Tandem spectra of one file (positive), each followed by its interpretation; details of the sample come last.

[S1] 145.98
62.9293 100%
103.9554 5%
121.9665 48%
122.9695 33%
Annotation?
Reads as inorganic or metal-containing ion. Estimated probability 0.80. Retention 13 s.

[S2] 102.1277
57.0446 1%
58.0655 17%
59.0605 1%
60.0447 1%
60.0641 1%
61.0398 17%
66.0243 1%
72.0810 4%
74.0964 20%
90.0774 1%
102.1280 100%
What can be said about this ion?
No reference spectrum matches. No confident formula. Low-mass fragments fit 74.0964 C4H12N+, 72.0810 C4H10N+, 58.0655 C3H8N+. Retention 188 s.

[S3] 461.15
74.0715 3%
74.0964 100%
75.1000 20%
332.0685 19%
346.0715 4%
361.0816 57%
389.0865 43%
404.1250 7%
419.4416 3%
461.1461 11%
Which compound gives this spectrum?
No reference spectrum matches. No confident formula. Low-mass fragments fit 74.0964 C4H12N+. Retention 219 s.

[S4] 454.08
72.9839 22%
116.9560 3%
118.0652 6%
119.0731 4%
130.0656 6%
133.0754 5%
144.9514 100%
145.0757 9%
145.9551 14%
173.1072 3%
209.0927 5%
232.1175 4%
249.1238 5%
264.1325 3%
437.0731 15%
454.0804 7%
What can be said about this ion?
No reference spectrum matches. No confident formula. Low-mass fragments fit 145.0757 C9H9N2+, 130.0656 C9H8N+, 118.0652 C8H8N+. Retention 243 s.

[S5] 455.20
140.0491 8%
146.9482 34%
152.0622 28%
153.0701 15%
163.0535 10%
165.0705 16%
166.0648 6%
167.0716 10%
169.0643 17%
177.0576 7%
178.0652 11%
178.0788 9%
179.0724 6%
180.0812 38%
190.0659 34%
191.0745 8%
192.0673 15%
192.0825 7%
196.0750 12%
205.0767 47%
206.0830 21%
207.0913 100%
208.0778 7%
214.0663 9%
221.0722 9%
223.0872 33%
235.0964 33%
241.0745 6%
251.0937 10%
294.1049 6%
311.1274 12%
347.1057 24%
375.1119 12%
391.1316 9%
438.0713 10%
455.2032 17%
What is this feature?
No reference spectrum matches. No confident formula. Low-mass fragments fit 165.0705 C13H9+. Retention 249 s.

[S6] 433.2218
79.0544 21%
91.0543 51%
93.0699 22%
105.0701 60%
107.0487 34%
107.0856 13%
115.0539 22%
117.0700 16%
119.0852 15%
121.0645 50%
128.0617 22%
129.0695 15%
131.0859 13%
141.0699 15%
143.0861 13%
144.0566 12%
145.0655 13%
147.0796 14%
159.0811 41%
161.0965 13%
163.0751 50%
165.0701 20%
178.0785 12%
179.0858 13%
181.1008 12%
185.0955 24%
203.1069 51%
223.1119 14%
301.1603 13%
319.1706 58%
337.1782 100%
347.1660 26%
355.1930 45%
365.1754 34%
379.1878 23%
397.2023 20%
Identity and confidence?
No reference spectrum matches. No confident formula. Low-mass fragments fit 143.0861 C11H11+, 141.0699 C11H9+, 131.0859 C10H11+, 129.0695 C10H9+, 121.0645 C8H9O+, 119.0852 C9H11+, 117.0700 C9H9+, 115.0539 C9H7+, 107.0856 C8H11+, 105.0701 C8H9+, 93.0699 C7H9+, 91.0543 C7H7+, 79.0544 C6H7+. Often a marker: 91.0543 (benzyl or tropylium); isomers are possible. Retention 249 s.

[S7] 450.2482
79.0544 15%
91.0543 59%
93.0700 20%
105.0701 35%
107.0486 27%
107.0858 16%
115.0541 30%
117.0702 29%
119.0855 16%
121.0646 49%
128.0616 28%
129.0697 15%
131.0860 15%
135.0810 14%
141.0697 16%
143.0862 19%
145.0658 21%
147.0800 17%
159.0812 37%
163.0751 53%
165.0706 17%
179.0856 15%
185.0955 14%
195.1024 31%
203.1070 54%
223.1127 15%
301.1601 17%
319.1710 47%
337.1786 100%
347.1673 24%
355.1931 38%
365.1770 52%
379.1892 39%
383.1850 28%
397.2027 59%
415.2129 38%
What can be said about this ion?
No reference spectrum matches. No confident formula. Low-mass fragments fit 165.0706 C13H9+, 143.0862 C11H11+, 141.0697 C11H9+, 135.0810 C9H11O+, 131.0860 C10H11+, 129.0697 C10H9+, 121.0646 C8H9O+, 119.0855 C9H11+, 117.0702 C9H9+, 115.0541 C9H7+, 107.0858 C8H11+, 105.0701 C8H9+, 93.0700 C7H9+, 91.0543 C7H7+, 79.0544 C6H7+. Often a marker: 91.0543 (benzyl or tropylium); isomers are possible. Retention 252 s.

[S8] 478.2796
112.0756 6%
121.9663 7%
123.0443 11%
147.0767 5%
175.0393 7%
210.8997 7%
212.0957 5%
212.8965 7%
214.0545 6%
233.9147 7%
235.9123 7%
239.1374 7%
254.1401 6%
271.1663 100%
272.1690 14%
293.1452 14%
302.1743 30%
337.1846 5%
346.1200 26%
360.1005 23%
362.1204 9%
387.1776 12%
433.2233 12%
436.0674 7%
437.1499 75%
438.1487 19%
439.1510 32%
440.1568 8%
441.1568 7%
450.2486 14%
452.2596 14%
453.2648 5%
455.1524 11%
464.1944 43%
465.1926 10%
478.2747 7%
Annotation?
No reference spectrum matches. No confident formula. Low-mass fragments fit 147.0767 C5H11N2O3+, 123.0443 C7H7O2+, 112.0756 C6H10NO+. Retention 260 s.

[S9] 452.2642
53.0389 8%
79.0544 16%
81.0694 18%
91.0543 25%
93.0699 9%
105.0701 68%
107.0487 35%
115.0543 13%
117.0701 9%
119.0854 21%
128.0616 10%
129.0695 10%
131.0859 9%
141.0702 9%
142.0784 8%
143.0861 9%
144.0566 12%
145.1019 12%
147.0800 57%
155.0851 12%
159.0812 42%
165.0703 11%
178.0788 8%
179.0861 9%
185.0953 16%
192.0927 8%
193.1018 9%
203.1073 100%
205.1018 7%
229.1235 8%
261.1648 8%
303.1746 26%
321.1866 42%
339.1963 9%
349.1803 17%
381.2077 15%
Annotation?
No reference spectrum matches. No confident formula. Low-mass fragments fit 155.0851 C12H11+, 145.1019 C11H13+, 143.0861 C11H11+, 141.0702 C11H9+, 131.0859 C10H11+, 129.0695 C10H9+, 119.0854 C9H11+, 117.0701 C9H9+, 115.0543 C9H7+, 105.0701 C8H9+, 93.0699 C7H9+, 91.0543 C7H7+, 81.0694 C6H9+, 79.0544 C6H7+, 53.0389 C4H5+. Often a marker: 91.0543 (benzyl or tropylium); isomers are possible. Retention 262 s.

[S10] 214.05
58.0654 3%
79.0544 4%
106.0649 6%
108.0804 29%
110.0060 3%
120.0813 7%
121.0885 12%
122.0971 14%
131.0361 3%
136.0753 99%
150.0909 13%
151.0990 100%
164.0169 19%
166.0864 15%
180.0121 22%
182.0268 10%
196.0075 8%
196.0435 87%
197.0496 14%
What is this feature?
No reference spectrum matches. No confident formula. Retention 266 s.

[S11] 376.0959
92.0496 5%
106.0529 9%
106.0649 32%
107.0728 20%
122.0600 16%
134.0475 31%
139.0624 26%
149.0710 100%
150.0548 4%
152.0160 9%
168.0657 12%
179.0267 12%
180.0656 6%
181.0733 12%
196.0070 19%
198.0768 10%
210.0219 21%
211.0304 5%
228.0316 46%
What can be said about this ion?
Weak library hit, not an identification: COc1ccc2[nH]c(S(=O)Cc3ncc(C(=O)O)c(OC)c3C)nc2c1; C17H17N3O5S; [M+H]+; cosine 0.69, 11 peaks. No confident formula. Low-mass fragments fit 168.0657 C8H10NO3+, 122.0600 C7H8NO+, 106.0649 C7H8N+, 92.0496 C6H6N+. Retention 266 s.

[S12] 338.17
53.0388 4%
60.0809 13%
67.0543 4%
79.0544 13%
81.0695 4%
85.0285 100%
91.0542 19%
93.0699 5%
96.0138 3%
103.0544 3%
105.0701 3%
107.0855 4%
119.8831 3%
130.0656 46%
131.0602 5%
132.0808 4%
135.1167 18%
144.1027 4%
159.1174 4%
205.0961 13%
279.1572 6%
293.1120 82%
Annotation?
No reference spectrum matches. No confident formula. Low-mass fragments fit 135.1167 C10H15+, 130.0656 C9H8N+, 91.0542 C7H7+, 85.0285 C4H5O2+, 79.0544 C6H7+, 60.0809 C3H10N+. Often a marker: 130.0656 (indole methylene), 91.0542 (benzyl or tropylium), 85.0285 (the acylcarnitine marker); isomers are possible. Retention 275 s.

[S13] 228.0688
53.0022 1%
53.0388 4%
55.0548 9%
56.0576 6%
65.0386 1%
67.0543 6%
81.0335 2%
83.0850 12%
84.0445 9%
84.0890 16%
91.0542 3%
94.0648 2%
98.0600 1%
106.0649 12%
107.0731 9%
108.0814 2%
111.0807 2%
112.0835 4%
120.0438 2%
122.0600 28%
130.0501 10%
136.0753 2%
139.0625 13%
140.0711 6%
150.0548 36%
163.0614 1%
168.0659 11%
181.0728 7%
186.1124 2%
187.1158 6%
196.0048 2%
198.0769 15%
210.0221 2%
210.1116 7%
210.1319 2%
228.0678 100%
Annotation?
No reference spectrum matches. No confident formula. Low-mass fragments fit 168.0659 C8H10NO3+, 140.0711 C7H10NO2+, 130.0501 C5H8NO3+, 122.0600 C7H8NO+, 108.0814 C7H10N+, 106.0649 C7H8N+, 91.0542 C7H7+, 84.0445 C4H6NO+, 83.0850 C6H11+, 67.0543 C5H7+, 55.0548 C4H7+, 53.0388 C4H5+. Often a marker: 84.0445 (glutamate or glutamine fragment); isomers are possible. Retention 275 s.

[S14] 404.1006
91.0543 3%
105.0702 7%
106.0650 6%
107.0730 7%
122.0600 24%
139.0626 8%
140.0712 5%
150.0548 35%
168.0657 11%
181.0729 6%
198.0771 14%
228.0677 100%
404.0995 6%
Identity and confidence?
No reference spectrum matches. No confident formula. Low-mass fragments fit 168.0657 C8H10NO3+, 122.0600 C7H8NO+, 106.0650 C7H8N+, 105.0702 C8H9+. Retention 276 s.

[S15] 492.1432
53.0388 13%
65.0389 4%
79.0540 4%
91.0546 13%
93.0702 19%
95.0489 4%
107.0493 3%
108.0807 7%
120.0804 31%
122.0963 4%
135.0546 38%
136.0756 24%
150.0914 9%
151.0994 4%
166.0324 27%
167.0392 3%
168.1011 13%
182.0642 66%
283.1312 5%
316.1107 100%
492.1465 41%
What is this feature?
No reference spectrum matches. No confident formula. Low-mass fragments fit 150.0914 C9H12NO+, 136.0756 C8H10NO+, 120.0804 C8H10N+, 108.0807 C7H10N+, 93.0702 C7H9+, 91.0546 C7H7+, 53.0388 C4H5+. Often a marker: 136.0756 (tyrosine immonium), 120.0804 (phenylalanine immonium); isomers are possible. Retention 276 s.

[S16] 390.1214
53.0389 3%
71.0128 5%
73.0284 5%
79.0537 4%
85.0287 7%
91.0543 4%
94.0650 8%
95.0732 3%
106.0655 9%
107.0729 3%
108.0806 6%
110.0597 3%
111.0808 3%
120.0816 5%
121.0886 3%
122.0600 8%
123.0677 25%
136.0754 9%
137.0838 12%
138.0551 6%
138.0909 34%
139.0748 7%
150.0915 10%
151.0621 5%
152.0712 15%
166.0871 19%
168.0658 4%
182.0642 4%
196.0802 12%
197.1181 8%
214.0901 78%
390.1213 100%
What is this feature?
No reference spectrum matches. No confident formula. Low-mass fragments fit 168.0658 C8H10NO3+, 152.0712 C8H10NO2+, 150.0915 C9H12NO+, 138.0551 C7H8NO2+, 122.0600 C7H8NO+, 108.0806 C7H10N+, 106.0655 C7H8N+, 94.0650 C6H8N+, 85.0287 C4H5O2+, 73.0284 C3H5O2+, 71.0128 C3H3O2+. Retention 279 s.

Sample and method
Sample origin: Homo sapiens
Mass spectrometer: Q Exactive
Smoking: ExSmoker
Extract: chloroform/methanol/water (1:3:1)
Method: pHILIC, Q Exactive, positive mode MS/MS
Material: urine
Clinical group: resistant hypertension patients
Title: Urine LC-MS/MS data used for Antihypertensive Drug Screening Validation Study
